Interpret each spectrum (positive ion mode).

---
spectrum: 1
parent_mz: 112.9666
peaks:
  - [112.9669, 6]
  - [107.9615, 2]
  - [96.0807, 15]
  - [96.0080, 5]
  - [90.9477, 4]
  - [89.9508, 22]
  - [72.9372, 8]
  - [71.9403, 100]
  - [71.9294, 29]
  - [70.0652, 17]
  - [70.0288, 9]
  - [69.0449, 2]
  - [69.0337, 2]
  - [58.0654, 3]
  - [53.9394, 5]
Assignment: Likely inorganic or metal-containing ion. This scan alone may not settle the call. (p = 0.78). Observed at 1133 s.

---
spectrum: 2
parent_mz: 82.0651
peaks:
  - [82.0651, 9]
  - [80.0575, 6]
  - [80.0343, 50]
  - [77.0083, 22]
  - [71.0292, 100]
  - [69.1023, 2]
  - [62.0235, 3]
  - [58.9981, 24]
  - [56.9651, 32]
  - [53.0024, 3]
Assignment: Composition C5H8N+; not identified further. This ion alone may not settle the call. Much of the strong signal is not assigned to this ion. Observed at 1133 s.

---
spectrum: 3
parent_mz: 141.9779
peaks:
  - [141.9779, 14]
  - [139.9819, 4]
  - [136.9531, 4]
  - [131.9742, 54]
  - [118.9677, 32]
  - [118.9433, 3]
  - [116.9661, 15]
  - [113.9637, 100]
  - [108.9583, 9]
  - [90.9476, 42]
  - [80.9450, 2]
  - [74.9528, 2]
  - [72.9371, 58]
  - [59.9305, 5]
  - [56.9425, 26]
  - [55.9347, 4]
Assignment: Likely inorganic or metal-containing ion. (p = 0.80). Observed at 1133 s.

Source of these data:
Species: Homo sapiens
This injection: material: plasma; method: LC-MS/MS positive, data-dependent MS2 setting IE1
Project: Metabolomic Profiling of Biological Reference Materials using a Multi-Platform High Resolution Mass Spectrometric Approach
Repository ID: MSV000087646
